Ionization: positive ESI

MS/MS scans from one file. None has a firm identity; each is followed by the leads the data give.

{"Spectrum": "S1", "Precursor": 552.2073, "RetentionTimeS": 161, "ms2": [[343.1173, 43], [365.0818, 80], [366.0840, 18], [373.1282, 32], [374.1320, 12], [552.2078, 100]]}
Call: Composition C26H34NO12+; not identified further. This scan alone may not settle the call.

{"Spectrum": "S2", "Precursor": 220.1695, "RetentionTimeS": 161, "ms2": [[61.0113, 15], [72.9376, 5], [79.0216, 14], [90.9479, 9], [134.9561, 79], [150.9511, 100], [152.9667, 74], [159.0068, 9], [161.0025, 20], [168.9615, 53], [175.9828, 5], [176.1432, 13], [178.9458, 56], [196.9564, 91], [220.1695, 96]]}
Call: Tentative composition C14H22NO+. Much of the strong signal is not assigned to this ion.

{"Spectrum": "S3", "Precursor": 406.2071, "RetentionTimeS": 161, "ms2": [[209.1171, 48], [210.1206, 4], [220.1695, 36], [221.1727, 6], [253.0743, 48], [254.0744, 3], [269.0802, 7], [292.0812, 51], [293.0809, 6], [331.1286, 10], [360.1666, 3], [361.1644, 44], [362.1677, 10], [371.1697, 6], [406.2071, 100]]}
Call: Composition C18H32NO9+; not identified further. This scan alone may not settle the call.

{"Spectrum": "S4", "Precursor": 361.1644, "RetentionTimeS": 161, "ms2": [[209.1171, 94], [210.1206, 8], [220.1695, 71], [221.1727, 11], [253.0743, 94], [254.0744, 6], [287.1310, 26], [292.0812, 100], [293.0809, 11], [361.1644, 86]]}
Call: Composition C20H25O6+; not identified further. This scan alone may not settle the call. Much of the strong signal is not assigned to this ion.

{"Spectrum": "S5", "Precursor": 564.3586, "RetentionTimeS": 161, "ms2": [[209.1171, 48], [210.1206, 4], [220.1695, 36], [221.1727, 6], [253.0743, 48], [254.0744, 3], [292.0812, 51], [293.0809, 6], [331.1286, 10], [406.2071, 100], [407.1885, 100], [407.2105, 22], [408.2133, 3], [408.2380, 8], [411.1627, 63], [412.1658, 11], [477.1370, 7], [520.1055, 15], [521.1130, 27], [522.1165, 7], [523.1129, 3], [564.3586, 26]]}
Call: Composition C24H54NO13+; not identified further. This scan alone may not settle the call.

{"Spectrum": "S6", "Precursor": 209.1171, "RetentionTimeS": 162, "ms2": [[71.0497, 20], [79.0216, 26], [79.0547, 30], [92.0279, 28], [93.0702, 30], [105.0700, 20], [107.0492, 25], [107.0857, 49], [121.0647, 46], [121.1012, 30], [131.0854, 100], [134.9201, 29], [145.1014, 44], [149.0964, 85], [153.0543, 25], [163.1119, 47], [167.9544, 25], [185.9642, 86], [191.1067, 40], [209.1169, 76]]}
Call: Composition C12H17O3+; not identified further.
Peak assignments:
m/z 71.0497 C4H7O+
m/z 79.0547 C6H7+
m/z 93.0702 C7H9+
m/z 105.0700 C8H9+
m/z 107.0492 C7H7O+
m/z 107.0857 C8H11+
m/z 121.0647 C8H9O+ (loss of C4H8O2)
m/z 121.1012 C9H13+ (loss of C3H4O3)
m/z 131.0854 C10H11+ (loss of C2H6O3)
m/z 145.1014 C11H13+ (loss of CH2O2 + H2O)
m/z 149.0964 C10H13O+ (loss of C2H4O2)
m/z 153.0543 C8H9O3+ (loss of C4H8)
m/z 163.1119 C11H15O+ (loss of CH2O2)
m/z 191.1067 C12H15O2+ (loss of H2O)
m/z 209.1169 precursor

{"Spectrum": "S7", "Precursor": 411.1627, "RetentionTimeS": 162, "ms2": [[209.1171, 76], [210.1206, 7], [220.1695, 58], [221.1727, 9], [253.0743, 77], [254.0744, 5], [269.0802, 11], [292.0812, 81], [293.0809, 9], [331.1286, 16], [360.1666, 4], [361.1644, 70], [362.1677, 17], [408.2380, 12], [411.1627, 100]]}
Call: Composition C18H28NaO9+; not identified further. Another ion of the same compound would help confirm this.

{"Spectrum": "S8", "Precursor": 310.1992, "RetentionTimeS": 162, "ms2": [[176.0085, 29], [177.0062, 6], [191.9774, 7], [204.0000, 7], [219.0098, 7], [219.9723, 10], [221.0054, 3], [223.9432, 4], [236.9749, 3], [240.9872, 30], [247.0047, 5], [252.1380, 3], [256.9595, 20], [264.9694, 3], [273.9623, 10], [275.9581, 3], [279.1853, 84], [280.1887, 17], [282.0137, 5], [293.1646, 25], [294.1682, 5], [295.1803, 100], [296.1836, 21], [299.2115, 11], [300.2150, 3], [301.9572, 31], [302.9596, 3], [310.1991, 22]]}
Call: Composition C20H25N2O+; not identified further. What was isolated is the M+1 isotope of that ion.

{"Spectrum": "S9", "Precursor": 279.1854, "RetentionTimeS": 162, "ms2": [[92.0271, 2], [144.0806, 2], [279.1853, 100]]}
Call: Composition C19H23N2+; not identified further. This scan alone may not settle the call.
Peak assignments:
m/z 144.0806 C10H10N+
m/z 279.1853 precursor

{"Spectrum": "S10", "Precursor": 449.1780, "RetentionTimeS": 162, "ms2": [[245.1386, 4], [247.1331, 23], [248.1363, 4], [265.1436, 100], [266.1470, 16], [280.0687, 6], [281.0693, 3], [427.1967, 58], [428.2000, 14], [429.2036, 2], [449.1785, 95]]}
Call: Tentative composition C21H30NaO9+.
Peak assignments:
m/z 247.1331 C15H19O3+
m/z 265.1436 C15H21O4+
m/z 449.1785 precursor

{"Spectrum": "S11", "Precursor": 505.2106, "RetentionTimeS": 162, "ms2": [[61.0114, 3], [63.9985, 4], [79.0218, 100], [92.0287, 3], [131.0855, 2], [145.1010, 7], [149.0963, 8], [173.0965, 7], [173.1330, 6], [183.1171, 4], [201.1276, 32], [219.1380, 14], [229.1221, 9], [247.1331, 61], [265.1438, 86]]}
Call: By mass alone: 173.1330 C13H17+, 149.0963 C10H13O+, 145.1010 C11H13+. No formula scored well. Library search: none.

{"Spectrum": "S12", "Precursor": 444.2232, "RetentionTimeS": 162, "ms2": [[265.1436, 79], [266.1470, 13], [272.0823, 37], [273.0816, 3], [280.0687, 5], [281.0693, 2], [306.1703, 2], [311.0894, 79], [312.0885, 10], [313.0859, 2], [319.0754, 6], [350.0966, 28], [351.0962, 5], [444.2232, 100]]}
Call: Composition C21H34NO9+; not identified further. This scan alone may not settle the call.

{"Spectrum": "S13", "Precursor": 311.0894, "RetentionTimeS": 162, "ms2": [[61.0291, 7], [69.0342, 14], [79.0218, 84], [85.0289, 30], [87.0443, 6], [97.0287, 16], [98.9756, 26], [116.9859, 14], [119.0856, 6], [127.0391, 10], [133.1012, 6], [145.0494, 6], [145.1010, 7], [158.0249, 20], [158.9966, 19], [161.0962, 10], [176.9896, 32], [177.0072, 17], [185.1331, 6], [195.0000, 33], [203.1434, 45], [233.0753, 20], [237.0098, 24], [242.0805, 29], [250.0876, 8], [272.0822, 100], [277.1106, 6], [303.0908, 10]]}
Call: By mass alone: 145.1010 C11H13+, 145.0494 C6H9O4+, 133.1012 C10H13+, 127.0391 C6H7O3+, 119.0856 C9H11+, 97.0287 C5H5O2+, 87.0443 C4H7O2+, 85.0289 C4H5O2+. No formula scored well. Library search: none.

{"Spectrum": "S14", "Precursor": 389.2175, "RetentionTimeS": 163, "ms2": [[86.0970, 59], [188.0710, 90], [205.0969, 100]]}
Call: Tentative composition C20H29N4O4+.
Possible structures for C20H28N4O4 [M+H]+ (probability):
CC(C)CC(NC(=O)C(C)N)C(=O)NC(Cc1c[nH]c2ccccc12)C(=O)O, p=0.28
CCC(C)C(N)C(=O)NC(C)C(=O)NC(Cc1c[nH]c2ccccc12)C(=O)O, p=0.04
CC(C)CC(N)C(=O)NC(C)C(=O)NC(Cc1c[nH]c2ccccc12)C(=O)O, p=0.03
not listed, p=0.65
Peak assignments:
m/z 86.0970 C5H12N+
m/z 188.0710 C11H10NO2+
m/z 205.0969 C11H13N2O2+

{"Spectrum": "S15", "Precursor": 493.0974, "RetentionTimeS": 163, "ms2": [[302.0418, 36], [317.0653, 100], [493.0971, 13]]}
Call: Ion C22H21O13+, likely [M+H]+ of C22H20O13; structure open.
Peak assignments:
m/z 302.0418 C15H10O7+•
m/z 317.0653 C16H13O7+
m/z 493.0971 precursor

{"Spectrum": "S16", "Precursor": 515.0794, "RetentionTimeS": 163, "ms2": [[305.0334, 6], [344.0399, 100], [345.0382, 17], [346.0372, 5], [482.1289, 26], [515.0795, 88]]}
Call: Composition C22H20NaO13+; not identified further. Another ion of the same compound would help confirm this.

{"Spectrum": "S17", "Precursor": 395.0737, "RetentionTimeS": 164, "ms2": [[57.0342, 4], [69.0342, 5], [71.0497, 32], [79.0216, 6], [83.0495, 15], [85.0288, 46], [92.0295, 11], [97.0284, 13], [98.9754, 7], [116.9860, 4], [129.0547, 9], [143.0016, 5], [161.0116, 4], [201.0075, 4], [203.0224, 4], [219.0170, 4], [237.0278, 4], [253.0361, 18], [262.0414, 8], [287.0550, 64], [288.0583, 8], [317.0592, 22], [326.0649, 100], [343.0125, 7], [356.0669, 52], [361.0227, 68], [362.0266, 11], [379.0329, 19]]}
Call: By mass alone: 129.0547 C6H9O3+, 97.0284 C5H5O2+, 85.0288 C4H5O2+, 83.0495 C5H7O+, 71.0497 C4H7O+. No formula scored well. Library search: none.

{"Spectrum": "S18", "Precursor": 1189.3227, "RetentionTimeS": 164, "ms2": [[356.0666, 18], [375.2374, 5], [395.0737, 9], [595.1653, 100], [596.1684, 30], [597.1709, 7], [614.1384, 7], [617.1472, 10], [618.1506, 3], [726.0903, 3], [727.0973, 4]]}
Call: Composition C54H61O30+; not identified further. This scan alone may not settle the call. Much of the strong signal is not assigned to this ion.

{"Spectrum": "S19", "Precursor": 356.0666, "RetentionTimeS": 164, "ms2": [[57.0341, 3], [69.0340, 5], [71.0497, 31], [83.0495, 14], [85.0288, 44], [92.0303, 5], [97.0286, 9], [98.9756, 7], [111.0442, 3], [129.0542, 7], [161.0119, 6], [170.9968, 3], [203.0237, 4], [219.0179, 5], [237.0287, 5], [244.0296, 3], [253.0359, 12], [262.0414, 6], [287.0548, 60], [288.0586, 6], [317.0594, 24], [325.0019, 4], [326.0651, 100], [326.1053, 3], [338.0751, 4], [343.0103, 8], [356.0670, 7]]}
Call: By mass alone: 129.0542 C6H9O3+, 97.0286 C5H5O2+, 85.0288 C4H5O2+, 83.0495 C5H7O+, 71.0497 C4H7O+. No formula scored well. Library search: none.
